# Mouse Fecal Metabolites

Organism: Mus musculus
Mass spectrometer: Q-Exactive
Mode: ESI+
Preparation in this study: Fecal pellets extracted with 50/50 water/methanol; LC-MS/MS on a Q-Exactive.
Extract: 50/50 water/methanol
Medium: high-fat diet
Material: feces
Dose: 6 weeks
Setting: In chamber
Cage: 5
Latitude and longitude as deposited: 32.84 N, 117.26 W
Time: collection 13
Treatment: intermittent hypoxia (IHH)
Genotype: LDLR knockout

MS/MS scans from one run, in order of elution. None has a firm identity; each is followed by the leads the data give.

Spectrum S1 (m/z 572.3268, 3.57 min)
MID (5-20%) at m/z 81.0699 [C6H9+] 86.0965 [C5H12N+] 95.0855 [C7H11+] 105.0700 [C8H9+] 121.1013 [C9H13+] 133.1012 [C10H13+] 135.1186 137.0617 145.1015 [C11H13+] 147.1174 [C11H15+] 161.1328 [C12H17+] 185.1353 [C11H21S+] 337.2521 356.2666 365.2832 [C26H37O+] 373.2728 [C24H37O3+] 375.2697 411.2895 [C27H39O3+] 500.2829 [C29H42NO4S+ (loss of H8O4)] 518.2952 [C29H44NO5S+ (loss of 3 H2O)] 536.3063 [C29H46NO6S+ (loss of 2 H2O)] 550.2130.
HIGH (above 20% of base peak) at m/z 126.0221 [C2H8NO3S+] 159.1170 [C12H15+] 236.0582 [C8H14NO5S+] 319.2423 355.2637 [C24H35O2+] 532.2041.
ID: Likely formula C29H49NO8S ([M+H]+, ion C29H50NO8S+).

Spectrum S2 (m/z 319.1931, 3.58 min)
MID (5-20%) at m/z 81.0701 [C6H9+] 93.0700 [C7H9+] 95.0854 [C7H11+] 105.0700 [C8H9+] 107.0855 [C8H11+] 109.1013 [C8H13+] 121.1013 [C9H13+] 124.0758 131.0857 [C10H11+] 133.1015 [C10H13+] 145.1016 [C11H13+] 147.1169 [C11H15+] 148.0756 149.0961 [C10H13O+] 159.1189 166.0865 194.0816 213.1645 [C16H21+] 237.1635 [C18H21+ (loss of CH6O4)] 273.1617 273.1888 301.1809 [C19H25O3+ (loss of H2O)] 302.1615.
HIGH (above 20% of base peak) at m/z 119.0857 [C9H11+] 137.0964 [C9H13O+] 255.1778 301.1584 319.1898 [C19H27O4+ (precursor)].
ID: Ion formula C19H27O4+; adduct and structure open. This scan alone may not settle the call.

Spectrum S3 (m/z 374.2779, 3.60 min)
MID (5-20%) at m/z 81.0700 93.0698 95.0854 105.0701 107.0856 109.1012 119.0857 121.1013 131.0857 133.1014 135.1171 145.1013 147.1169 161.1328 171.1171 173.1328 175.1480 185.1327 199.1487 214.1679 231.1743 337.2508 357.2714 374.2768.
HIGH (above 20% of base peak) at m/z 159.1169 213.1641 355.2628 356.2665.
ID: Ion formula C24H37O3+; adduct and structure open. What was isolated is the M+1 isotope of that ion.

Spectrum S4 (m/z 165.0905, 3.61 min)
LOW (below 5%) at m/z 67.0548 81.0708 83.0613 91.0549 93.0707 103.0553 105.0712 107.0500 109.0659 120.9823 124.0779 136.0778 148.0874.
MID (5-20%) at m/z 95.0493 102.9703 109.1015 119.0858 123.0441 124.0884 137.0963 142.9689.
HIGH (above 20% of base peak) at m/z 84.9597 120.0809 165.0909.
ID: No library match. Formula: undetermined. Neutral losses: CO to 137.0963. By mass alone: 120.0809 C8H10N+, 119.0858 C9H11+, 109.1015 C8H13+.

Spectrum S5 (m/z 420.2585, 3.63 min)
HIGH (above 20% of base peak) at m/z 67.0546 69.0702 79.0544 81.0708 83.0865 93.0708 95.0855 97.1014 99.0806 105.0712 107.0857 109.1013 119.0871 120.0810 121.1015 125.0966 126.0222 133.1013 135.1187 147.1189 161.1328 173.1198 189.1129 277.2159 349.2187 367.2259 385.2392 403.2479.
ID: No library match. Formula: undetermined. By mass alone: 161.1328 C12H17+, 133.1013 C10H13+, 121.1015 C9H13+, 120.0810 C8H10N+, 109.1013 C8H13+, 107.0857 C8H11+, 105.0712 C8H9+, 97.1014 C7H13+, 95.0855 C7H11+, 93.0708 C7H9+, 83.0865 C6H11+, 81.0708 C6H9+, 79.0544 C6H7+, 69.0702 C5H9+, 67.0546 C5H7+.

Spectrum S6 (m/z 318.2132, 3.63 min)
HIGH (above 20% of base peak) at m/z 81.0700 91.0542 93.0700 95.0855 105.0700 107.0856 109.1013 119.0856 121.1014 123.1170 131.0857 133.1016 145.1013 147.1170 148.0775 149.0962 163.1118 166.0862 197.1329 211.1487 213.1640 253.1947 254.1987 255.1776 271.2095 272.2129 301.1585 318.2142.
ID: Best ion formula, uncertain: C20H29O3+. What was isolated is the M+1 isotope of that ion.

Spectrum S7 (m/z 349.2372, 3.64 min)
HIGH (above 20% of base peak) at m/z 81.0700 [C6H9+] 93.0699 [C7H9+] 95.0855 [C7H11+] 107.0855 [C8H11+] 109.1013 [C8H13+] 119.0856 [C9H11+] 121.1013 [C9H13+] 126.0221 133.1013 [C10H13+] 145.1013 [C11H13+] 147.1170 [C11H15+] 149.1325 [C11H17+] 159.1169 [C12H15+] 161.1323 [C12H17+] 175.1482 [C13H19+] 180.1045 257.1290 267.2102 [C20H27+ (loss of CH6O4)] 269.1938 285.1229 285.1889 287.2044 303.1954 [C19H27O3+ (loss of C2H6O)] 313.2144 [C21H29O2+ (loss of 2 H2O)] 317.1487 331.1936 331.2321 332.2347.
ID: Likely formula C21H32O4 ([M+H]+, ion C21H33O4+).
Ranked candidates for C21H32O4 [M+H]+: Alfadolone, CC12CC(=O)C3C(CCC4CC(O)CCC43C)C1CCC2C(=O)CO, p=38%; CC(=O)C1(O)CCC2C3CCC4CC(O)CCC4(C)C3C(=O)CC21C, p=10%; none of these, p=52%

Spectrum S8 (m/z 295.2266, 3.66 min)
HIGH (above 20% of base peak) at m/z 55.0547 [C4H7+] 58.0656 67.0545 [C5H7+] 69.0702 [C5H9+] 71.0858 [C5H11+] 79.0551 [C6H7+] 81.0701 [C6H9+] 83.0855 [C6H11+] 91.0551 [C7H7+] 93.0699 [C7H9+] 95.0855 [C7H11+] 97.1013 [C7H13+] 99.0804 [C6H11O+] 105.0699 [C8H9+] 107.0855 [C8H11+] 109.1015 [C8H13+] 119.0855 [C9H11+] 121.1014 [C9H13+] 125.0963 [C8H13O+] 133.1029 135.1187 145.1013 [C11H13+] 147.1172 [C11H15+] 151.1118 [C10H15O+] 189.1147 231.1418 251.1835 277.2167 [C18H29O2+ (loss of H2O)].
ID: Likely formula C18H30O3 ([M+H]+, ion C18H31O3+). Class: Fatty Acyls.

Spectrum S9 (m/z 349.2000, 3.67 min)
HIGH (above 20% of base peak) at m/z 60.0448 81.0700 [C6H9+] 93.0700 [C7H9+] 95.0856 [C7H11+] 107.0492 [C7H7O+] 107.0856 [C8H11+] 109.1013 [C8H13+] 121.1016 [C9H13+] 126.0222 133.1014 [C10H13+] 145.1014 [C11H13+] 147.1172 [C11H15+] 159.1168 [C12H15+] 161.1325 [C12H17+] 163.0754 [C10H11O2+] 166.0862 171.1168 [C13H15+] 180.1020 257.1900 [C18H25O+ (loss of C2H4O4)] 269.1941 285.1890 287.2043 303.1959 [C19H27O3+ (loss of CH2O2)] 313.2208 331.1951 331.2311 332.1978 333.2113.
ID: Likely formula C20H28O5 ([M+H]+, ion C20H29O5+).

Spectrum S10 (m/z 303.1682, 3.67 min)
LOW (below 5%) at m/z 95.0855 107.0492 120.0810 126.0916 138.0916 [C8H12NO+] 179.0943 182.0814 239.1791 257.1906 287.2000 303.1705 [C17H23N2O3+ (precursor)].
MID (5-20%) at m/z 137.0600 [C8H9O2+] 164.0706 [C9H10NO2+] 181.1054.
HIGH (above 20% of base peak) at m/z 124.0759 [C7H10NO+] 180.1020 [C10H14NO2+].
ID: Best ion formula, uncertain: C17H23N2O3+.

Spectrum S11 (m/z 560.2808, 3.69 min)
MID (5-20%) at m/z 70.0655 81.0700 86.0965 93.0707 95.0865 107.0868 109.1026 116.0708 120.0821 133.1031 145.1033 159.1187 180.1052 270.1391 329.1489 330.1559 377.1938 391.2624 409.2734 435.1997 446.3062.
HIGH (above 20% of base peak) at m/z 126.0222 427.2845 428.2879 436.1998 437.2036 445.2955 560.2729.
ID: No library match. Formula: undetermined. By mass alone: 120.0821 C8H10N+, 116.0708 C5H10NO2+, 107.0868 C8H11+, 95.0865 C7H11+, 93.0707 C7H9+, 86.0965 C5H12N+, 81.0700 C6H9+, 70.0655 C4H8N+.

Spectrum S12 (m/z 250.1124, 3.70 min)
LOW (below 5%) at m/z 81.0699 93.0699 95.0855 121.1013 134.0461 [C5H4N5+] 184.0459 195.0523 205.1412.
MID (5-20%) at m/z 69.0702 [C5H9+] 183.0531 194.0498 [C7H8N5S+ (loss of C4H8)] 204.1385 232.1329.
HIGH (above 20% of base peak) at m/z 182.0498 [C6H8N5S+ (loss of C5H8)] 250.1119 [C11H16N5S+ (precursor)].
ID: Tentatively N-(3-methylbut-2-enyl)-2-methylsulfanyl-7H-purin-6-amine, CSc1nc(NCC=C(C)C)c2[nH]cnc2n1 (C11H15N5S, [M+H]+). Class: Imidazopyrimidines.
Ranked candidates for C11H15N5S [M+H]+: N-(3-methylbut-2-enyl)-2-methylsulfanyl-7H-purin-6-amine, CSc1nc(NCC=C(C)C)c2[nH]cnc2n1, p=68%; none of these, p=32%

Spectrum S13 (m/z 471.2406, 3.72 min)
MID (5-20%) at m/z 81.0700 [C6H9+] 93.0700 [C7H9+] 109.1014 [C8H13+] 119.0858 [C9H11+] 121.1013 [C9H13+] 131.0875 133.1013 [C10H13+] 135.1171 [C10H15+] 161.1326 [C12H17+] 173.1325 [C13H17+] 185.1327 [C14H17+] 199.1485 [C15H19+] 207.1381 [C13H19O2+] 213.1640 [C16H21+] 227.1795 [C17H23+] 319.2415 373.2744 [C24H37O3+ (loss of H2O4S)].
HIGH (above 20% of base peak) at m/z 95.0856 [C7H11+] 105.0699 [C8H9+] 107.0856 [C8H11+] 145.1012 [C11H13+] 147.1171 [C11H15+] 159.1169 [C12H15+] 301.1540 302.1575 337.2520 355.2631 356.2671.
ID: Best ion formula, uncertain: C24H39O7S+.

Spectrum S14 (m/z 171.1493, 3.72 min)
LOW (below 5%) at m/z 68.0502 69.0708 [C5H9+] 72.0815 73.0486 81.0704 90.0746 93.0710 [C7H9+ (loss of C2H10N2O)] 95.0500 126.0925 130.9681 131.0871 132.0051 143.0878.
MID (5-20%) at m/z 55.0547 [C4H7+] 67.0551 [C5H7+] 83.0857 [C6H11+ (loss of C3H8N2O)] 86.0972 [C5H12N+ (loss of C4H7NO)] 97.1022 [C7H13+ (loss of C2H6N2O)] 109.1026 122.0194 148.9772 150.0143.
HIGH (above 20% of base peak) at m/z 72.0447 [C3H6NO+ (loss of C6H13N)] 89.0710 [C3H9N2O+ (loss of C6H10)] 171.1493 [C9H19N2O+ (precursor)].
ID: Tentatively 3-Cyclohexyl-1,1-dimethylurea, CN(C)C(=O)NC1CCCCC1 (C9H18N2O, [M+H]+).
Ranked candidates for C9H18N2O [M+H]+: 3-Cyclohexyl-1,1-dimethylurea, CN(C)C(=O)NC1CCCCC1, p=62%; none of these, p=38%

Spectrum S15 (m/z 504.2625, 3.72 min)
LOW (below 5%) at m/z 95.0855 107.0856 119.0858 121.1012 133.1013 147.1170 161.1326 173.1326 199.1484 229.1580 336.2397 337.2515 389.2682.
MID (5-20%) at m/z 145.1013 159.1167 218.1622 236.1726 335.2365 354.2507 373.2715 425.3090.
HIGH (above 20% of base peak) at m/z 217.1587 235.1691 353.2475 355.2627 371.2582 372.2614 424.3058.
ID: Ion formula C24H42NO8S+; adduct and structure open. This scan alone may not settle the call.

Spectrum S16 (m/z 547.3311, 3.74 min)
LOW (below 5%) at m/z 60.0449 105.0334 107.0492 109.1013 127.1117 272.1271 [C16H18NO3+] 379.2995 [C27H39O+] 398.3131 416.3252 423.1911 423.2502 [C27H35O4+].
MID (5-20%) at m/z 271.1199 [C14H15N4O2+] 395.1962 [C23H27N2O4+] 397.3104 415.3214 422.2440 [C25H32N3O3+] 547.3272 [C32H43N4O4+ (precursor)].
HIGH (above 20% of base peak) at m/z 299.1747 [C18H23N2O2+] 300.1790.
ID: Likely formula C32H42N4O4 ([M+H]+, ion C32H43N4O4+). This scan alone may not settle the call.

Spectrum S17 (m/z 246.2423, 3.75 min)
LOW (below 5%) at m/z 57.0703 [C4H9+] 70.0655 71.0863 [C5H11+] 85.1021 [C6H13+] 93.0707 [C7H9+] 95.0865 [C7H11+] 102.0914 105.0709 107.0494 107.0865 [C8H11+] 109.1021 [C8H13+] 119.0868 131.0870 145.1032 153.0565 170.0776 196.0955 206.1138 215.1193 225.1302 229.2391 233.1294.
MID (5-20%) at m/z 88.0757 106.0863 124.0871 224.1245 228.2323 [C14H30NO+ (loss of H2O)].
HIGH (above 20% of base peak) at m/z 246.2425 [C14H32NO2+ (precursor)].
ID: Ion formula C14H32NO2+; adduct and structure open.

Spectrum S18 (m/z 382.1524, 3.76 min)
LOW (below 5%) at m/z 69.0707 [C5H9+] 193.1257.
MID (5-20%) at m/z 81.0702 [C6H9+] 93.0709 [C7H9+] 95.0865 [C7H11+] 107.0857 [C8H11+] 109.1012 [C8H13+] 121.1013 [C9H13+] 131.0861 [C10H11+] 145.1012 [C11H13+] 147.1170 [C11H15+] 159.1187 251.1147 255.1785 273.1890 283.1694 285.1850 301.1804 313.2211 319.1905 329.1798 331.1953 331.2327 347.1853.
HIGH (above 20% of base peak) at m/z 182.0498 [C6H8N5S+] 194.0499 250.1120 [C11H16N5S+] 382.1543 [C16H24N5O4S+ (precursor)].
ID: Best ion formula, uncertain: C16H24N5O4S+. This scan alone may not settle the call.
Ranked candidates for C16H23N5O4S [M+H]+: CSc1nc(NCC=C(C)C)c2ncn(C3OC(CO)C(O)C3O)c2n1, p=27%; C=C(C)CCNc1nc(SC)nc2c1ncn2C1OC(CO)C(O)C1O, p=4%; CSc1nc2c(NCC=C(C)C)ncnc2n1C1OC(CO)C(O)C1O, p=3%; none of these, p=66%

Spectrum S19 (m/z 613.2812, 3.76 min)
LOW (below 5%) at m/z 241.1590 [C17H21O+] 241.1951 [C18H25+].
MID (5-20%) at m/z 107.0855 [C8H11+] 147.1168 [C11H15+] 159.1169 [C12H15+] 181.1055 199.1487 [C15H19+] 206.0481 [C7H12NO4S+] 208.0639 [C7H14NO4S+] 211.1481 [C16H19+] 213.1638 [C16H21+] 224.0592 [C7H14NO5S+] 227.1825 [C14H27S+] 320.2462 338.2557 464.2688 [C22H42NO7S+] 481.2820 498.2885 [C23H48NO6S2+] 516.2984 [C26H46NO7S+ (loss of H3NO3S)].
HIGH (above 20% of base peak) at m/z 126.0221 [C2H8NO3S+] 180.1020 [C10H14NO2+] 209.1327 227.1432 [C16H19O+] 319.2416 337.2522 462.2676 463.2710 480.2783.
ID: [M+NH4]+ of C26H45NO10S2; a weak lead is 3-Sulfocholyltaurine, CC(CCC(=O)NCCS(=O)(=O)O)C1CCC2C3C(O)CC4CC(OS(=O)(=O)O)CCC4(C)C3CC(O)C12C or something close to it. Class: Steroids and steroid derivatives.
Ranked candidates for C26H45NO10S2 [M+NH4]+: 3-Sulfocholyltaurine, CC(CCC(=O)NCCS(=O)(=O)O)C1CCC2C3C(O)CC4CC(OS(=O)(=O)O)CCC4(C)C3CC(O)C12C, p=28%; CC(CCC(=O)NCCS(=O)(=O)O)C1CCC2C3C(OS(=O)(=O)O)CC4CC(O)CCC4(C)C3CC(O)C12C, p=14%; CC(CCC(=O)NCCS(=O)(=O)O)C1CCC2C3C(O)CC4CC(O)CCC4(C)C3CC(OS(=O)(=O)O)C12C (in silico), p=3%; none of these, p=55%
